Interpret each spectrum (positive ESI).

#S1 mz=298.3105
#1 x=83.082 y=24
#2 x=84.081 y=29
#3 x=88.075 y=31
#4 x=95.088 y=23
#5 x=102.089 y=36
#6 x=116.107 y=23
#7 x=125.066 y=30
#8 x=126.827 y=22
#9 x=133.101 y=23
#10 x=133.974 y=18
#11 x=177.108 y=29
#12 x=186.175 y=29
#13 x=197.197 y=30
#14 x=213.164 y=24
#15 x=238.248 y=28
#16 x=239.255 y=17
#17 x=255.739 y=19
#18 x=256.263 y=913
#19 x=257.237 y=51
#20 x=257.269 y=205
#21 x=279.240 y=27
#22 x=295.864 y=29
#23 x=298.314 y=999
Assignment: Mass differences fit C3H6 to 256.263. Formula candidates: C19H40NO+ (29% of fragment height). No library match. Retention 7.9 min.

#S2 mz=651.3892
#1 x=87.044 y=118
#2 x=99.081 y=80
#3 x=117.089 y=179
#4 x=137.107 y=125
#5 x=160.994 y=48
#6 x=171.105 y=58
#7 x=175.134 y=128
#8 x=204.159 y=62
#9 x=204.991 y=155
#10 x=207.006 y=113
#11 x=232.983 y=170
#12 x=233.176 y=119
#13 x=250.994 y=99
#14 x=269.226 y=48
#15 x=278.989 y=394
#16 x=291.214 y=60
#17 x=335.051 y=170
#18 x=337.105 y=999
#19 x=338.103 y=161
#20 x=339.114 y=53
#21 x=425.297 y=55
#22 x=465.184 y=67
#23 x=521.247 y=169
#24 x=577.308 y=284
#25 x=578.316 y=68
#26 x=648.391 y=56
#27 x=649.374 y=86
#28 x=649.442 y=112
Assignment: Best ion formula, uncertain: C39H55O8+. This scan alone may not settle the call. Retention 7.9 min.

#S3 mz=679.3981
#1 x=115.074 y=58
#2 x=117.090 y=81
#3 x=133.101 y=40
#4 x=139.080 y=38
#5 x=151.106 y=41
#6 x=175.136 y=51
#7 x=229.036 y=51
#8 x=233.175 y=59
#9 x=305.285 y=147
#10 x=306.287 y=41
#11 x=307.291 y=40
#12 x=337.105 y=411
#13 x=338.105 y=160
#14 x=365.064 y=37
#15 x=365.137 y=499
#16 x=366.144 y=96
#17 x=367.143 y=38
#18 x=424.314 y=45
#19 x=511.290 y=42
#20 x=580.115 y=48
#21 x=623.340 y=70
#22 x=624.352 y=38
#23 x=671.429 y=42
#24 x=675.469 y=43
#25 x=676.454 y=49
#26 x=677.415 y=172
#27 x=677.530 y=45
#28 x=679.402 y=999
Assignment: Fragments with one fitting formula: 133.101 C10H13+. Formula: undetermined. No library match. Retention 7.9 min.

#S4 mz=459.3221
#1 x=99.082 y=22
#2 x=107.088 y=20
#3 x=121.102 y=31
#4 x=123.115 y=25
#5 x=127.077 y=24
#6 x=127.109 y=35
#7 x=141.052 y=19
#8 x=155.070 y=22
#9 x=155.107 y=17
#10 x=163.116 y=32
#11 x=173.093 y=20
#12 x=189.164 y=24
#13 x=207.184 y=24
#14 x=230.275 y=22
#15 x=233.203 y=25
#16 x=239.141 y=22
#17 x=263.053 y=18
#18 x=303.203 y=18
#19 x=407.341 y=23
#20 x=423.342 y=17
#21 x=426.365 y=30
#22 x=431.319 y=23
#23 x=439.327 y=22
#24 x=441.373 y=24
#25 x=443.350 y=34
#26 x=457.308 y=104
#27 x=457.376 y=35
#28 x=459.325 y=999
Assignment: Best ion formula, uncertain: C30H44NaO2+. Another ion of the same compound would help confirm this. Retention 8.0 min.

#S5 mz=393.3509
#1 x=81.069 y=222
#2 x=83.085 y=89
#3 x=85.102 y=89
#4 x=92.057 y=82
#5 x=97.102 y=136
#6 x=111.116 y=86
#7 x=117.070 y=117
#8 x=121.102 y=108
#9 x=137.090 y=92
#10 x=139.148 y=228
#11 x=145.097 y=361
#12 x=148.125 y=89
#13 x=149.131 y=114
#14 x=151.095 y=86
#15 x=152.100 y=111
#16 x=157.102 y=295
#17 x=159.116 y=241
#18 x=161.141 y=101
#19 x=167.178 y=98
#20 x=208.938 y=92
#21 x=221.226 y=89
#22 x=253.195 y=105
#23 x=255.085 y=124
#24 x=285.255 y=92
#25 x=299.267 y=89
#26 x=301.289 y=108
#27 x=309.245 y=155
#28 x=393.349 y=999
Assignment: Best ion formula, uncertain: C29H45+. This scan alone may not settle the call. Retention 8.0 min.

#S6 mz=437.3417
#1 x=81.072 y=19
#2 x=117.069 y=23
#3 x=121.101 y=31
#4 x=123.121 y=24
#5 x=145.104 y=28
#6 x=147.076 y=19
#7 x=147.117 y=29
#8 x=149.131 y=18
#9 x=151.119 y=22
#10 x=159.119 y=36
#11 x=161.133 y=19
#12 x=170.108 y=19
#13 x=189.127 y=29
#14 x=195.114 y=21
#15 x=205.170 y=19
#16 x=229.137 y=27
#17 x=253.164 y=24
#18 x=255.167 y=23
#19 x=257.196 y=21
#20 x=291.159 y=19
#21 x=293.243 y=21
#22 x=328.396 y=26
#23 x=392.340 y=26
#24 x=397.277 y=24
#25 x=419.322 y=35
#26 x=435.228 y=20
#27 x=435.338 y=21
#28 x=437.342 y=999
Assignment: Best ion formula, uncertain: C30H45O2+. This scan alone may not settle the call. Retention 8.0 min.

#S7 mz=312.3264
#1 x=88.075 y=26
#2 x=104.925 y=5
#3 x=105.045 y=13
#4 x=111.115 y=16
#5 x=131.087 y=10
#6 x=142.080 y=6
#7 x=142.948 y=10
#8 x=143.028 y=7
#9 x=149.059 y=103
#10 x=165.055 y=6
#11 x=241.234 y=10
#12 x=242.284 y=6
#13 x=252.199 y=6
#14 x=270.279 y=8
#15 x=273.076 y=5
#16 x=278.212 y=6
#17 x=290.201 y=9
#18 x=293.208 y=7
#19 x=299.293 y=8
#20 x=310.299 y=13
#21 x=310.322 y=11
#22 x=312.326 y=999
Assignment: Ion formula C20H42NO+; adduct and structure open. This scan alone may not settle the call. Retention 8.0 min.

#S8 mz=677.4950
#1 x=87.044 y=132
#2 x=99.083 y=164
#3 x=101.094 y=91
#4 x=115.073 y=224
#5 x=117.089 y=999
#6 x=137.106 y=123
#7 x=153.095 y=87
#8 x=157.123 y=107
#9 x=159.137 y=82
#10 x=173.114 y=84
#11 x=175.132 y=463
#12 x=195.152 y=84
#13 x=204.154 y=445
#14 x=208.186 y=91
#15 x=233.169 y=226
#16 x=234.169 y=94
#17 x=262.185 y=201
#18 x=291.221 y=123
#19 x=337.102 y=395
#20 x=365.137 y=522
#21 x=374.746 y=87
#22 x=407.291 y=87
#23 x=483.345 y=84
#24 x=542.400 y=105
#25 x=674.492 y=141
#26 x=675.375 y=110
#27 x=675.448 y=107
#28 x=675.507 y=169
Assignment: Fragments with one fitting formula: 87.044 C4H7O2+. Formula: undetermined. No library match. Retention 8.0 min.

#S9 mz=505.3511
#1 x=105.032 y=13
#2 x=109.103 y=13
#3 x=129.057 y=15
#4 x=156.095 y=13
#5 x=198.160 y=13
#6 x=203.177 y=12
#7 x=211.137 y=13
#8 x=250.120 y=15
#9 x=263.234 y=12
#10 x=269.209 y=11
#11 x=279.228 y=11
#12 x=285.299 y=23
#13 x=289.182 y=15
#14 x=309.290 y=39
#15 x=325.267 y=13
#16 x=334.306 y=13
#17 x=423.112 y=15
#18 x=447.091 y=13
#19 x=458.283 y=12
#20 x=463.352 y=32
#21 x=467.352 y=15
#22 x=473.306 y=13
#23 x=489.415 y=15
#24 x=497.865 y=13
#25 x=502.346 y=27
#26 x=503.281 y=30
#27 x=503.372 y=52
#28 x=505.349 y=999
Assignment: Best ion formula, uncertain: C28H50NaO6+. This scan alone may not settle the call. Retention 8.0 min.

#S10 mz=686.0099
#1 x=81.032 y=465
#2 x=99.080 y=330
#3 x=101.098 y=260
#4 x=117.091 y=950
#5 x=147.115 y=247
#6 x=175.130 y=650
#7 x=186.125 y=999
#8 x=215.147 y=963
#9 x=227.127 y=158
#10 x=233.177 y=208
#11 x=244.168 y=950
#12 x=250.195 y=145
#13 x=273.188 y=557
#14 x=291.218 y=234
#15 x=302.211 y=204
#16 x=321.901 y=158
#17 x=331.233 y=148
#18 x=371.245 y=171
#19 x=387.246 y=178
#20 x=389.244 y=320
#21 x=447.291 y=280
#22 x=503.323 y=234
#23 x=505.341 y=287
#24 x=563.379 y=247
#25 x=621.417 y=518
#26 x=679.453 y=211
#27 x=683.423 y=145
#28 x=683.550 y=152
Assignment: Fragments with one fitting formula: 117.091 C6H13O2+, 99.080 C6H11O+. Formula: undetermined. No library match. Retention 8.1 min.

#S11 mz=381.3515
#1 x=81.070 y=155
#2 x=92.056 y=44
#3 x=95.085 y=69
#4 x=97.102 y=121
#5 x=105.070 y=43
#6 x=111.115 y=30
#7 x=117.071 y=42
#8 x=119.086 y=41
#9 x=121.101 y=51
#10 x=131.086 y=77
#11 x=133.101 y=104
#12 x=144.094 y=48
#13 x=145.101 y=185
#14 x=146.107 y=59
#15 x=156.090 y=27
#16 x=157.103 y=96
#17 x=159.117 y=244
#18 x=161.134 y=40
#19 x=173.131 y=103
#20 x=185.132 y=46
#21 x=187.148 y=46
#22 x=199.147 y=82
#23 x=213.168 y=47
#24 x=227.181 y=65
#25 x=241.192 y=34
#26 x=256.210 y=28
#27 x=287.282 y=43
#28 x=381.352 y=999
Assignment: Best ion formula, uncertain: C28H45+. Retention 8.1 min.

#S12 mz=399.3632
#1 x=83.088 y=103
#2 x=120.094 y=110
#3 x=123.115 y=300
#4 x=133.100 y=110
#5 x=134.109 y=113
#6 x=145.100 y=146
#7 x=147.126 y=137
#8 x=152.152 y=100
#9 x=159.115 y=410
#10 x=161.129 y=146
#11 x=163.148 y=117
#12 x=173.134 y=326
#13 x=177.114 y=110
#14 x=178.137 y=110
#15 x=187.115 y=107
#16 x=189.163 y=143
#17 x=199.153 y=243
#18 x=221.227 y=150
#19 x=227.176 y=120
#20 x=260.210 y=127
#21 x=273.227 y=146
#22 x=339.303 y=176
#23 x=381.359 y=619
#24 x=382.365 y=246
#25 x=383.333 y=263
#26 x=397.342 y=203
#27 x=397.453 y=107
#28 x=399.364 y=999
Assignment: Fragments with one fitting formula: 145.100 C11H13+. Formula: undetermined. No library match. Retention 8.1 min.

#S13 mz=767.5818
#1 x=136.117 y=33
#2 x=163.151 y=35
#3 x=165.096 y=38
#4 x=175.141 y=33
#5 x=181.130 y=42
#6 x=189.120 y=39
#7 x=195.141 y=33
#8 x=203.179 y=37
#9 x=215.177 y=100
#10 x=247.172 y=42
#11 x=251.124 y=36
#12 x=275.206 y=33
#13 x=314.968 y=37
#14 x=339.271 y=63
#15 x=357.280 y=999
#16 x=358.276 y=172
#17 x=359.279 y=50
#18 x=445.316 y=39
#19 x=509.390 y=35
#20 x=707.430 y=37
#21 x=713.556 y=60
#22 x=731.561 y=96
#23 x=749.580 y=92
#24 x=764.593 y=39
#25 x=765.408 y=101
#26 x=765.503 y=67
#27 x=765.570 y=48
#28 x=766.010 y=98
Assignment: Likely formula C48H78O7 ([M+H]+, ion C48H79O7+). Retention 8.1 min.

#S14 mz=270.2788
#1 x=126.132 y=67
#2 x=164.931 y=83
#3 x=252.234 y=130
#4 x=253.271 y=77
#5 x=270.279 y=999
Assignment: Best ion formula, uncertain: C17H36NO+. This scan alone may not settle the call. Retention 8.1 min.

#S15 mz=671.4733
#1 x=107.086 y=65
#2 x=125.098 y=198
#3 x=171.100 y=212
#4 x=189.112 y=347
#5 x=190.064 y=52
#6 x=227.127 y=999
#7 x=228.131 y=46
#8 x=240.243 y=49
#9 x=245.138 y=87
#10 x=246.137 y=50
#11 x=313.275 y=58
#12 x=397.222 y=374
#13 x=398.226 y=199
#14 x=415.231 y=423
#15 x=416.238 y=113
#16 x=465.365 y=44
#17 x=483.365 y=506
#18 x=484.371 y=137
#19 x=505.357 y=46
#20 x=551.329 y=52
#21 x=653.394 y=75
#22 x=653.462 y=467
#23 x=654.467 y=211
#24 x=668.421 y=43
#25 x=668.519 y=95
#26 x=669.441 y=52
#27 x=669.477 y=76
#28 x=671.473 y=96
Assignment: Mass differences fit H2O to 653.462. Best ion formula, uncertain: C37H67O10+. Retention 8.1 min.

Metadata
Species: Homo sapiens
MS platform: maXis
Preparation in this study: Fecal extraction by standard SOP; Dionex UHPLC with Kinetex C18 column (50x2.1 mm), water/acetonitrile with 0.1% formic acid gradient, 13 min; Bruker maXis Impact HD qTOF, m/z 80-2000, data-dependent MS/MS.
Material: feces
Project: Danone fermentation study
MassIVE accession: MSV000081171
